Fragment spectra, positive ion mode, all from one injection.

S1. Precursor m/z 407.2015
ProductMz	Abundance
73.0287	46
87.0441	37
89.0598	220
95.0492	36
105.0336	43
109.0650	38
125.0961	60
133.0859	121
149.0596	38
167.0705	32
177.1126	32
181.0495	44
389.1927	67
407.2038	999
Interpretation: C20H32NaO7+; most likely C20H32O7 as [M+Na]+. No structure assigned. It comes off at 2.5 min.
Peaks:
- 407.2038 = precursor
- 389.1927 = C20H30NaO6+ (H2O lost)
- 181.0495 = C9H9O4+
- 177.1126 = C8H17O4+
- 167.0705 = C9H11O3+
- 149.0596 = C9H9O2+
- 133.0859 = C6H13O3+
- 125.0961 = C8H13O+
- 109.0650 = C7H9O+
- 105.0336 = C7H5O+
- 95.0492 = C6H7O+
- 89.0598 = C4H9O2+
- 87.0441 = C4H7O2+
- 73.0287 = C3H5O2+

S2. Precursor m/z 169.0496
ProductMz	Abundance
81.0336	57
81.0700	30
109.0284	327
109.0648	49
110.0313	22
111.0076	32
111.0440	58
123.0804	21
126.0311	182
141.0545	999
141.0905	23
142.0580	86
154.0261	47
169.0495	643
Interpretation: C8H9O4+; most likely C8H8O4 as [M+H]+. No structure assigned. It comes off at 1.7 min.
Peaks:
- 169.0495 = precursor
- 141.0545 = C7H9O3+ (CO lost)
- 126.0311 = C6H6O3+•
- 111.0440 = C6H7O2+ (C2H2O2 lost)
- 109.0284 = C6H5O2+ (C2H4O2 lost)
- 81.0336 = C5H5O+ (C3H4O3 lost)
Ranked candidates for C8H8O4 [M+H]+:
- 0.30 2,6-Dimethoxyquinone, COC1=CC(=O)C=C(OC)C1=O
- 0.17 2,5-Dimethoxy-1,4-benzoquinone, COC1=CC(=O)C(OC)=CC1=O
- 0.09 4,5-dimethoxycyclohexa-3,5-diene-1,2-dione, COC1=CC(=O)C(=O)C=C1OC
- 0.05 3,5-dimethoxycyclohexa-3,5-diene-1,2-dione, COC1=CC(=O)C(=O)C(OC)=C1
- 0.39 none of these

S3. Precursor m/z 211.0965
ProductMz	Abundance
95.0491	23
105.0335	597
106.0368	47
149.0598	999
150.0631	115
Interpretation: [M+H]+ of C11H14O4; a weak lead is 2-(2-Hydroxyethoxy)ethyl benzoate, O=C(OCCOCCO)c1ccccc1 or something close to it. Class: Benzene and substituted derivatives. It comes off at 2.6 min.
Peaks:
- 149.0598 = C9H9O2+ (C2H6O2 lost)
- 105.0335 = C7H5O+ (C4H10O3 lost)
Ranked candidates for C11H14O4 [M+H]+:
- 0.44 2-(2-Hydroxyethoxy)ethyl benzoate, O=C(OCCOCCO)c1ccccc1
- 0.56 none of these

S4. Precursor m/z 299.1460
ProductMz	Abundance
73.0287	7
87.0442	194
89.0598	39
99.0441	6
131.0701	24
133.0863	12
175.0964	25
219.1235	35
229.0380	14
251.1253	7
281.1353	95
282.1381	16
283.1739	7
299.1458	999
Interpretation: C13H24NaO6+; most likely C13H24O6 as [M+Na]+. No structure assigned. This scan alone may not settle the call. It comes off at 1.4 min.
Peaks:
- 299.1458 = precursor
- 281.1353 = C13H22NaO5+ (H2O lost)
- 219.1235 = C10H19O5+ (C3H5NaO lost)
- 175.0964 = C8H15O4+ (C5H9NaO2 lost)
- 133.0863 = C6H13O3+ (C7H11NaO3 lost)
- 131.0701 = C6H11O3+ (C7H13NaO3 lost)
- 89.0598 = C4H9O2+
- 87.0442 = C4H7O2+

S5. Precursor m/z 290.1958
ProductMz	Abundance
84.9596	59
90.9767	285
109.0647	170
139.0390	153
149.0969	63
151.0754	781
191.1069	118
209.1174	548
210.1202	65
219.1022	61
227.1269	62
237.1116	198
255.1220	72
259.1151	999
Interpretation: Tentative composition C14H28NO5+. This scan alone may not settle the call. It comes off at 1.4 min.
Peaks:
- 227.1269 = C12H19O4+ (C2H9NO lost)
- 209.1174 = C12H17O3+ (C2H11NO2 lost)
- 191.1069 = C12H15O2+ (C2H13NO3 lost)
- 151.0754 = C9H11O2+ (C5H17NO3 lost)
- 149.0969 = C10H13O+ (C4H15NO4 lost)
- 139.0390 = C7H7O3+ (C7H21NO2 lost)
- 109.0647 = C7H9O+ (C7H19NO4 lost)

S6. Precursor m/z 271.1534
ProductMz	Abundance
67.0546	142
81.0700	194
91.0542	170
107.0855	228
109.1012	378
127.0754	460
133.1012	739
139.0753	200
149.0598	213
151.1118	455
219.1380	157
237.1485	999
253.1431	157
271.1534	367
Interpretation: Tentative composition C14H23O5+. This scan alone may not settle the call. It comes off at 2.6 min.
Peaks:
- 271.1534 = precursor
- 253.1431 = C14H21O4+ (H2O lost)
- 151.1118 = C10H15O+ (C4H8O4 lost)
- 149.0598 = C9H9O2+ (C5H14O3 lost)
- 139.0753 = C8H11O2+ (C6H12O3 lost)
- 133.1012 = C10H13+ (C4H10O5 lost)
- 127.0754 = C7H11O2+ (C7H12O3 lost)
- 109.1012 = C8H13+ (C6H10O5 lost)
- 107.0855 = C8H11+ (C6H12O5 lost)
- 91.0542 = C7H7+ (C7H16O5 lost)
- 81.0700 = C6H9+ (C8H14O5 lost)
- 67.0546 = C5H7+

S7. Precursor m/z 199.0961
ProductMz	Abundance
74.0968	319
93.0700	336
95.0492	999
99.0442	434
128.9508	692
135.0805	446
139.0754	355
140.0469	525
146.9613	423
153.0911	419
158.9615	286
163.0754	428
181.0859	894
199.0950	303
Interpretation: C10H15O4+; most likely C10H14O4 as [M+H]+. No structure assigned. This scan alone may not settle the call. It comes off at 1.4 min.
Peaks:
- 199.0950 = precursor
- 181.0859 = C10H13O3+ (H2O lost)
- 163.0754 = C10H11O2+ (2 H2O lost)
- 153.0911 = C9H13O2+ (CH2O2 lost)
- 140.0469 = C7H8O3+•
- 139.0754 = C8H11O2+ (C2H4O2 lost)
- 135.0805 = C9H11O+ (CH2O2 + H2O lost)
- 99.0442 = C5H7O2+ (C5H8O2 lost)
- 95.0492 = C6H7O+ (C4H8O3 lost)
- 93.0700 = C7H9+ (C3H6O4 lost)
Ranked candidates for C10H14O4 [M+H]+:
- 0.32 1-(2-methyl-5-oxooxolan-2-yl)pentane-1,4-dione, CC(=O)CCC(=O)C1(C)CCC(=O)O1
- 0.05 2-(3-carboxy-2-hydroxypropyl)-3-methyl-2-cyclopentenone, CC1=C(CC(O)CC(=O)O)C(=O)CC1
- 0.04 Stagonolide d, CC1OC(=O)CCC(O)C=CC2OC12
- 0.59 none of these

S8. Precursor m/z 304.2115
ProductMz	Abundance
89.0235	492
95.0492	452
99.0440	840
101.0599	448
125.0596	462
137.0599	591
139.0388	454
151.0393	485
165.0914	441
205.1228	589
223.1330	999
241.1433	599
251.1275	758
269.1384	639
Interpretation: Tentative composition C15H30NO5+. This ion alone may not settle the call. It comes off at 1.8 min.
Peaks:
- 241.1433 = C13H21O4+ (C2H9NO lost)
- 223.1330 = C13H19O3+ (C2H11NO2 lost)
- 205.1228 = C13H17O2+ (C2H13NO3 lost)
- 165.0914 = C10H13O2+ (C5H17NO3 lost)
- 151.0393 = C8H7O3+ (C7H23NO2 lost)
- 139.0388 = C7H7O3+ (C8H23NO2 lost)
- 137.0599 = C8H9O2+ (C7H21NO3 lost)
- 125.0596 = C7H9O2+ (C8H21NO3 lost)
- 101.0599 = C5H9O2+
- 99.0440 = C5H7O2+
- 95.0492 = C6H7O+
- 89.0235 = C3H5O3+

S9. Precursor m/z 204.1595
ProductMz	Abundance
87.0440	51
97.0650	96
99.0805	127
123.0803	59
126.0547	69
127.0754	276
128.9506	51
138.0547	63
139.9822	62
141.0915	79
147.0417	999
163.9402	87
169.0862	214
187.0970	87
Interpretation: Tentative composition C10H22NO3+. Some main peaks are unassigned, so the spectrum may be mixed. It comes off at 1.4 min.

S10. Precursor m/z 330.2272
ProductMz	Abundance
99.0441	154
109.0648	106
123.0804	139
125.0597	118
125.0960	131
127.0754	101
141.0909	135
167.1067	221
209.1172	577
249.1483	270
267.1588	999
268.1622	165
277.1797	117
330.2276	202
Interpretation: C17H32NO5+; most likely C17H28O5 as [M+NH4]+. No structure assigned. It comes off at 2.3 min.
Peaks:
- 330.2276 = precursor
- 277.1797 = C17H25O3+ (2 H2O + NH3 lost)
- 267.1588 = C15H23O4+ (C2H9NO lost)
- 249.1483 = C15H21O3+ (C2H11NO2 lost)
- 167.1067 = C10H15O2+ (C7H17NO3 lost)
- 141.0909 = C8H13O2+ (C9H19NO3 lost)
- 127.0754 = C7H11O2+
- 125.0960 = C8H13O+
- 125.0597 = C7H9O2+
- 123.0804 = C8H11O+
- 109.0648 = C7H9O+
- 99.0441 = C5H7O2+
Ranked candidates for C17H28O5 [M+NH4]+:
- 0.23 Arteether, CCOC1OC2OC3(C)CCC4C(C)CCC(C1C)C24OO3
- 0.77 none of these

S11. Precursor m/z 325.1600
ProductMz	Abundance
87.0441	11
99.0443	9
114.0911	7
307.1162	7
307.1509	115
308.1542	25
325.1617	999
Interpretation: C15H26NaO6+; most likely C15H26O6 as [M+Na]+. No structure assigned. It comes off at 1.6 min.
Peaks:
- 325.1617 = precursor
- 307.1509 = C15H24NaO5+ (H2O lost)
- 99.0443 = C5H7O2+
- 87.0441 = C4H7O2+

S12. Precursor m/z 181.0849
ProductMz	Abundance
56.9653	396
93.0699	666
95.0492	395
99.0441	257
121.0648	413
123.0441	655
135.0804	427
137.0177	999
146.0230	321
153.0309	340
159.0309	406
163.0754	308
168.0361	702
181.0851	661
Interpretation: Ion formula C10H13O3+; adduct and structure open. It comes off at 1.3 min.
Peaks:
- 181.0851 = precursor
- 163.0754 = C10H11O2+ (H2O lost)
- 135.0804 = C9H11O+ (CH2O2 lost)
- 123.0441 = C7H7O2+ (C3H6O lost)
- 121.0648 = C8H9O+ (C2H4O2 lost)
- 99.0441 = C5H7O2+ (C5H6O lost)
- 95.0492 = C6H7O+ (C4H6O2 lost)
- 93.0699 = C7H9+ (C3H4O3 lost)

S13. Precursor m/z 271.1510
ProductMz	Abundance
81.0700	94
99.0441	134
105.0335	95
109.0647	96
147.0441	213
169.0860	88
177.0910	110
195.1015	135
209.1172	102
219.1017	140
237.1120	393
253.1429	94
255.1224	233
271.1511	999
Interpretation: C12H24NaO5+; most likely C12H24O5 as [M+Na]+. No structure assigned. It comes off at 2.3 min.
Peaks:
- 271.1511 = precursor
- 169.0860 = C9H13O3+ (C3H11NaO2 lost)
- 109.0647 = C7H9O+ (C5H15NaO4 lost)
- 105.0335 = C7H5O+ (C5H19NaO4 lost)
- 99.0441 = C5H7O2+ (C7H17NaO3 lost)
- 81.0700 = C6H9+ (C6H15NaO5 lost)

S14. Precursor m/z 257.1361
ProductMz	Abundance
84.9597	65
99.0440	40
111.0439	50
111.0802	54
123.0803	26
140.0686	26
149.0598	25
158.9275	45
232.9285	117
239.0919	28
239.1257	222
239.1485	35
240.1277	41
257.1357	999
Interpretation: Precursor loses H2O to 239.1257. No confident formula. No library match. It comes off at 1.3 min.

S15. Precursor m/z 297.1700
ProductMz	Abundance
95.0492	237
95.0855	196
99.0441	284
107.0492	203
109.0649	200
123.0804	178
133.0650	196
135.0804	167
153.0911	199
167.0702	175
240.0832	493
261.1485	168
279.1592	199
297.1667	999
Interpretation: Precursor loses H2O to 279.1592, 2 H2O to 261.1485. Fragments with one fitting formula: 95.0855 C7H11+. No confident formula. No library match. It comes off at 2.2 min.

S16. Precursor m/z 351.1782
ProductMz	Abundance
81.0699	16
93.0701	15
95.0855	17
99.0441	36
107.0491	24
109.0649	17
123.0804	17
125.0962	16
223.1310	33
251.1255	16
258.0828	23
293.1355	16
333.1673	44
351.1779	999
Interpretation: C17H28NaO6+; most likely C17H28O6 as [M+Na]+. No structure assigned. It comes off at 2.4 min.
Peaks:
- 351.1779 = precursor
- 333.1673 = C17H26NaO5+ (H2O lost)
- 293.1355 = C14H22NaO5+ (C3H6O lost)
- 251.1255 = C12H20NaO4+ (C5H8O2 lost)
- 223.1310 = C11H20NaO3+ (C6H8O3 lost)
- 125.0962 = C8H13O+
- 123.0804 = C8H11O+
- 109.0649 = C7H9O+
- 107.0491 = C7H7O+
- 99.0441 = C5H7O2+
- 95.0855 = C7H11+
- 93.0701 = C7H9+
- 81.0699 = C6H9+

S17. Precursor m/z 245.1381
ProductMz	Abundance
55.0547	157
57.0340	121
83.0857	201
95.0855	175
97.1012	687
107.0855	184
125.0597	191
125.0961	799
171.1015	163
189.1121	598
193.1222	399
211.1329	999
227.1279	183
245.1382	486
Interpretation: Ion formula C12H21O5+; adduct and structure open. It comes off at 2.1 min.
Peaks:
- 245.1382 = precursor
- 227.1279 = C12H19O4+ (H2O lost)
- 189.1121 = C9H17O4+ (C3H4O lost)
- 171.1015 = C9H15O3+ (C3H6O2 lost)
- 125.0961 = C8H13O+ (C4H8O4 lost)
- 125.0597 = C7H9O2+ (C5H12O3 lost)
- 107.0855 = C8H11+ (C4H10O5 lost)
- 97.1012 = C7H13+ (C5H8O5 lost)
- 95.0855 = C7H11+ (C5H10O5 lost)
- 83.0857 = C6H11+ (C6H10O5 lost)
- 57.0340 = C3H5O+ (C9H16O4 lost)
- 55.0547 = C4H7+ (C8H14O5 lost)

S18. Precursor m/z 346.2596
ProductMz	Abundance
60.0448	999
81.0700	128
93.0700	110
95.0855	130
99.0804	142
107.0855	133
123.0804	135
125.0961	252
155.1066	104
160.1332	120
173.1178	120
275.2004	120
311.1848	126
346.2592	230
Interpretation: Tentative composition C18H36NO5+. This scan alone may not settle the call. It comes off at 2.6 min.
Peaks:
- 346.2592 = precursor
- 275.2004 = C18H27O2+ (H9NO3 lost)
- 173.1178 = C9H17O3+ (C9H19NO2 lost)
- 160.1332 = C8H18NO2+ (C10H18O3 lost)
- 155.1066 = C9H15O2+ (C9H21NO3 lost)
- 125.0961 = C8H13O+
- 123.0804 = C8H11O+
- 107.0855 = C8H11+
- 99.0804 = C6H11O+
- 95.0855 = C7H11+
- 93.0700 = C7H9+
- 81.0700 = C6H9+

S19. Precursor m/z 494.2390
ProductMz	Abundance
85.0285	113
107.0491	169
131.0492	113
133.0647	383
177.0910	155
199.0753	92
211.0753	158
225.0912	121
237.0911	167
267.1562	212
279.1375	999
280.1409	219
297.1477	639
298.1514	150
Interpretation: C25H36NO9+; most likely C25H32O9 as [M+NH4]+. No structure assigned. It comes off at 2.2 min.
Peaks:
- 297.1477 = C19H21O3+ (C6H15NO6 lost)
- 237.0911 = C16H13O2+
- 225.0912 = C15H13O2+
- 211.0753 = C14H11O2+
- 199.0753 = C13H11O2+
- 177.0910 = C11H13O2+
- 133.0647 = C9H9O+
- 131.0492 = C9H7O+
- 107.0491 = C7H7O+
- 85.0285 = C4H5O2+

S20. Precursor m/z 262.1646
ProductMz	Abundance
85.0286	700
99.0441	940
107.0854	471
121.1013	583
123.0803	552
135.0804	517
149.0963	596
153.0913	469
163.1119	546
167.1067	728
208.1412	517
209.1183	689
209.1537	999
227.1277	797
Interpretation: C12H24NO5+; most likely C12H20O5 as [M+NH4]+. No structure assigned. It comes off at 2.1 min.
Peaks:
- 227.1277 = C12H19O4+ (H2O + NH3 lost)
- 209.1183 = C12H17O3+ (2 H2O + NH3 lost)
- 167.1067 = C10H15O2+ (C2H9NO3 lost)
- 163.1119 = C11H15O+ (CH9NO4 lost)
- 153.0913 = C9H13O2+ (C3H11NO3 lost)
- 149.0963 = C10H13O+ (C2H11NO4 lost)
- 135.0804 = C9H11O+ (C3H13NO4 lost)
- 123.0803 = C8H11O+ (C4H13NO4 lost)
- 121.1013 = C9H13+ (C3H11NO5 lost)
- 107.0854 = C8H11+ (C4H13NO5 lost)
- 99.0441 = C5H7O2+ (C7H17NO3 lost)
- 85.0286 = C4H5O2+ (C8H19NO3 lost)

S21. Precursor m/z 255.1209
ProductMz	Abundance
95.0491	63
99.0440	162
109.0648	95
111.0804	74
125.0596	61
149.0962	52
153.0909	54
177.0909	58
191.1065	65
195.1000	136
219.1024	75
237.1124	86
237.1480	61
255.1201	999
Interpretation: Precursor loses C2H4O2 to 195.1000. No confident formula. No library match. It comes off at 1.9 min.

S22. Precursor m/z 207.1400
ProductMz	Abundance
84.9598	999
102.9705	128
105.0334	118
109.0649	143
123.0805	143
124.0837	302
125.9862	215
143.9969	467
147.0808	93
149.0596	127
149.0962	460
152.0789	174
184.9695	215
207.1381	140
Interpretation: No confident formula. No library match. It comes off at 1.5 min.

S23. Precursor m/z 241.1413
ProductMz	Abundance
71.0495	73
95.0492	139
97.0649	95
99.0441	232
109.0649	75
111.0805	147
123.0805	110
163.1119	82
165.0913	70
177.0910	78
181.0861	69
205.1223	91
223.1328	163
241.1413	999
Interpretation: C11H22NaO4+; most likely C11H22O4 as [M+Na]+. No structure assigned. This ion alone may not settle the call. It comes off at 1.8 min.
Peaks:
- 241.1413 = precursor
- 163.1119 = C11H15O+ (H7NaO3 lost)
- 123.0805 = C8H11O+ (C3H11NaO3 lost)
- 111.0805 = C7H11O+ (C4H11NaO3 lost)
- 109.0649 = C7H9O+ (C4H13NaO3 lost)
- 99.0441 = C5H7O2+ (C6H15NaO2 lost)
- 97.0649 = C6H9O+ (C5H13NaO3 lost)
- 95.0492 = C6H7O+ (C5H15NaO3 lost)
- 71.0495 = C4H7O+ (C7H15NaO3 lost)

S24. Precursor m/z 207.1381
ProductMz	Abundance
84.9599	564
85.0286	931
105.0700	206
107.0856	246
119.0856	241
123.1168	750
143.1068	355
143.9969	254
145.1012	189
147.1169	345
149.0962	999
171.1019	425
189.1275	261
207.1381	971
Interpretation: C13H19O2+; most likely C13H18O2 as [M+H]+. No structure assigned. It comes off at 1.8 min.
Peaks:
- 207.1381 = precursor
- 189.1275 = C13H17O+ (H2O lost)
- 149.0962 = C10H13O+ (C3H6O lost)
- 147.1169 = C11H15+ (C2H4O2 lost)
- 145.1012 = C11H13+ (C2H6O2 lost)
- 143.1068 = C8H15O2+ (C5H4 lost)
- 123.1168 = C9H15+ (C4H4O2 lost)
- 119.0856 = C9H11+ (C4H8O2 lost)
- 107.0856 = C8H11+ (C5H8O2 lost)
- 105.0700 = C8H9+ (C5H10O2 lost)
- 85.0286 = C4H5O2+ (C9H14 lost)

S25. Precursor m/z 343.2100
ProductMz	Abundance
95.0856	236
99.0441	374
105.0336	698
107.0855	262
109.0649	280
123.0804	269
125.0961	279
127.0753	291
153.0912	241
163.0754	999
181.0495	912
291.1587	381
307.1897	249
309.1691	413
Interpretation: C18H31O6+; most likely C18H30O6 as [M+H]+. No structure assigned. It comes off at 2.5 min.
Peaks:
- 309.1691 = C17H25O5+ (CH6O lost)
- 307.1897 = C18H27O4+ (2 H2O lost)
- 291.1587 = C17H23O4+ (CH8O2 lost)
- 181.0495 = C9H9O4+ (C9H22O2 lost)
- 163.0754 = C10H11O2+ (C8H20O4 lost)
- 153.0912 = C9H13O2+ (C9H18O4 lost)
- 127.0753 = C7H11O2+
- 125.0961 = C8H13O+
- 123.0804 = C8H11O+
- 109.0649 = C7H9O+
- 107.0855 = C8H11+
- 105.0336 = C7H5O+
- 99.0441 = C5H7O2+
- 95.0856 = C7H11+

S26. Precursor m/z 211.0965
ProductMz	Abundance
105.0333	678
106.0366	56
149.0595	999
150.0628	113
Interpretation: [M+H]+ of C11H14O4; a weak lead is 2-(2-Hydroxyethoxy)ethyl benzoate, O=C(OCCOCCO)c1ccccc1 or something close to it. Class: Benzene and substituted derivatives. It comes off at 2.4 min.
Peaks:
- 149.0595 = C9H9O2+ (C2H6O2 lost)
- 105.0333 = C7H5O+ (C4H10O3 lost)
Ranked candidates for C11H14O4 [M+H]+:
- 0.44 2-(2-Hydroxyethoxy)ethyl benzoate, O=C(OCCOCCO)c1ccccc1
- 0.56 none of these

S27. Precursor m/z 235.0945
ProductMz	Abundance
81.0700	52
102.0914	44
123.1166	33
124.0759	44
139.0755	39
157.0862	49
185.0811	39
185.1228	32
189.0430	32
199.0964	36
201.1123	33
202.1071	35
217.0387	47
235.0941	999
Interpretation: Fragments with one fitting formula: 157.0862 C8H13O3+, 123.1166 C9H15+, 81.0700 C6H9+. No confident formula. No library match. It comes off at 1.6 min.

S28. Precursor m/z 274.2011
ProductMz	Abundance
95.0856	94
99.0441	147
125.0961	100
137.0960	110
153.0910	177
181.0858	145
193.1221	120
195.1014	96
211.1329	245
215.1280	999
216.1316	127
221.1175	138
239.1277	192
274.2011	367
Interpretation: C14H28NO4+; most likely C14H28NO4 as [M]+. No structure assigned. It comes off at 2.0 min.
Peaks:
- 274.2011 = precursor
- 215.1280 = C11H19O4+ (C3H9N lost)
- 211.1329 = C12H19O3+ (C2H9NO lost)
- 193.1221 = C12H17O2+ (C2H11NO2 lost)
- 137.0960 = C9H13O+ (C5H15NO3 lost)
- 125.0961 = C8H13O+ (C6H15NO3 lost)
- 99.0441 = C5H7O2+ (C9H21NO2 lost)
- 95.0856 = C7H11+ (C7H17NO4 lost)
Ranked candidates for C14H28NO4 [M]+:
- 0.11 2-(8-carboxyoctanoyloxy)ethyl-trimethylazanium, C[N+](C)(C)CCOC(=O)CCCCCCCC(=O)O (in silico)
- 0.89 none of these

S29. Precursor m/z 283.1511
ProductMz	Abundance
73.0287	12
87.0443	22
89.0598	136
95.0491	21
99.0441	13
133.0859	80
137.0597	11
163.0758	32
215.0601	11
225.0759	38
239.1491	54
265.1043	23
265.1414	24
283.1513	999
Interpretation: Tentative composition C13H24NaO5+. This scan alone may not settle the call. It comes off at 1.3 min.
Peaks:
- 283.1513 = precursor
- 265.1414 = C13H22NaO4+ (H2O lost)
- 163.0758 = C10H11O2+ (C3H13NaO3 lost)
- 137.0597 = C8H9O2+ (C5H15NaO3 lost)
- 133.0859 = C6H13O3+ (C7H11NaO2 lost)
- 99.0441 = C5H7O2+ (C8H17NaO3 lost)
- 95.0491 = C6H7O+ (C7H17NaO4 lost)
- 89.0598 = C4H9O2+ (C9H15NaO3 lost)
- 87.0443 = C4H7O2+ (C9H17NaO3 lost)
- 73.0287 = C3H5O2+

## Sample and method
Sample origin: Homo sapiens
Instrument: Q Exactive
Material: arm skin swab
Time: day 3
Extract: ethanol-water (9:1)
Method: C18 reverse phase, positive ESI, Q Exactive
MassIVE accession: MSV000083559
